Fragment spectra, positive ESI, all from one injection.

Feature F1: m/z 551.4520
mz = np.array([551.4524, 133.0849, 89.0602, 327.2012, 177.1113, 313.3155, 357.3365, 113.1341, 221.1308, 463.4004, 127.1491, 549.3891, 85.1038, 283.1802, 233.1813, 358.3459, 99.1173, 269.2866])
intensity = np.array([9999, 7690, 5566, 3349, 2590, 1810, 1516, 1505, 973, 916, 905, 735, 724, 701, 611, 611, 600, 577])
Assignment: Likely formula C30H62O8 ([M+H]+, ion C30H63O8+). This scan alone may not settle the call. tR 7.7 min.
Possible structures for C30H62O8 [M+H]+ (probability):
- CCCCCCCCCCCCCCCCOCCOCCOCCOCCOCCOCCOCCO 0.28
- other 0.72

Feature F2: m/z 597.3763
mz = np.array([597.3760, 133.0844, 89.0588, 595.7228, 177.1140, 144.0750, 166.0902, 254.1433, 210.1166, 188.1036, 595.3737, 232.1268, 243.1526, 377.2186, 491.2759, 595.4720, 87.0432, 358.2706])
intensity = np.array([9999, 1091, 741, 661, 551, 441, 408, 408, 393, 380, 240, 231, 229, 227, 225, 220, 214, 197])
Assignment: Small ions: 89.0588 C4H9O2+, 87.0432 C4H7O2+. Possible markers: 89.0588 (polyethylene glycol unit). No formula scored well. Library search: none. tR 7.8 min.

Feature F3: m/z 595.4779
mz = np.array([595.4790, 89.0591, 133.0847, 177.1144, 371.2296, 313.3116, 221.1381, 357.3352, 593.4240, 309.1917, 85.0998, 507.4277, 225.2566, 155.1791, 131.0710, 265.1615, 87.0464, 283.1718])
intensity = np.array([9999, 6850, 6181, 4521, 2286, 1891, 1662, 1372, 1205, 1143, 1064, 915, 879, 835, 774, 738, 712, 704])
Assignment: Likely formula C32H66O9 ([M+H]+, ion C32H67O9+). This scan alone may not settle the call. tR 7.7 min.
Possible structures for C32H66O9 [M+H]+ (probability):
- CCCCCCCCCCCCCCCCOCCOCCOCCOCCOCCOCCOCCOCCO 0.31
- CC(C)(C)OCCCCCCCCCCCCCCOCCOCCOCCOCCOCCOCCOCCO 0.04
- other 0.65

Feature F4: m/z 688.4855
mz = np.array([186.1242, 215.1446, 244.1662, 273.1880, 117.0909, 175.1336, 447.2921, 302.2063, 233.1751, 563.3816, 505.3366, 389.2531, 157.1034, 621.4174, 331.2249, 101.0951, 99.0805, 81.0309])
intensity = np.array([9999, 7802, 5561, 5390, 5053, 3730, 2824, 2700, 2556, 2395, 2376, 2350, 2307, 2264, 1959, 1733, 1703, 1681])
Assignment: Small ions: 117.0909 C6H13O2+, 99.0805 C6H11O+. No formula scored well. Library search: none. tR 7.8 min.

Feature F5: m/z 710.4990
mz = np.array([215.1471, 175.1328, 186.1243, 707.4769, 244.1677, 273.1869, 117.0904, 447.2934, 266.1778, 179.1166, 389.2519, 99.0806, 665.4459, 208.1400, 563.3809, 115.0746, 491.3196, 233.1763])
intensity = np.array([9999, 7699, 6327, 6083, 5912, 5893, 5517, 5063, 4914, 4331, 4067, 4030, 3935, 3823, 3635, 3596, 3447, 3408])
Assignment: Small ions: 99.0806 C6H11O+. No formula scored well. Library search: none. tR 7.8 min.

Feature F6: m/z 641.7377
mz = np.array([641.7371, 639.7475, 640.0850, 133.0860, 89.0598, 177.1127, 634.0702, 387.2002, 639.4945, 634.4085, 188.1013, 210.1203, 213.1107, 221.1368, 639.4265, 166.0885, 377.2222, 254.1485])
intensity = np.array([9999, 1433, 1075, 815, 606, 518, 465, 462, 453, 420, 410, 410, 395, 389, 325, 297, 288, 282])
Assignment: Small ions: 133.0860 C6H13O3+, 89.0598 C4H9O2+. Possible markers: 133.0860 (polyethylene glycol unit), 89.0598 (polyethylene glycol unit). No formula scored well. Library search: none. tR 7.8 min.

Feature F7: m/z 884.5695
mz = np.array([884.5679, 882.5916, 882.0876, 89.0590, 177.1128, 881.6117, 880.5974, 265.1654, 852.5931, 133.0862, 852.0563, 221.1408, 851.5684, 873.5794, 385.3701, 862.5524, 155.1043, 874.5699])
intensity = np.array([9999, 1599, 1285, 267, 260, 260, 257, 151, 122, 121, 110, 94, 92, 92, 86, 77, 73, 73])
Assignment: Small ions: 133.0862 C6H13O3+, 89.0590 C4H9O2+. Possible markers: 89.0590 (polyethylene glycol unit). No formula scored well. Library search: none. tR 7.8 min.

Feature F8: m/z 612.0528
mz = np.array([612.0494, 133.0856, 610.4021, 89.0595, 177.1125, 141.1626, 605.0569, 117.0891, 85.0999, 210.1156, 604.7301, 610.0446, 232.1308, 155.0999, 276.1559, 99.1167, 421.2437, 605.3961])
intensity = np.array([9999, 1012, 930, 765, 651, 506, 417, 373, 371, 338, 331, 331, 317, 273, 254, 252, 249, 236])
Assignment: Small ions: 133.0856 C6H13O3+, 99.1167 C7H15+, 89.0595 C4H9O2+. Possible markers: 133.0856 (polyethylene glycol unit), 89.0595 (polyethylene glycol unit). No formula scored well. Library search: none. tR 7.8 min.
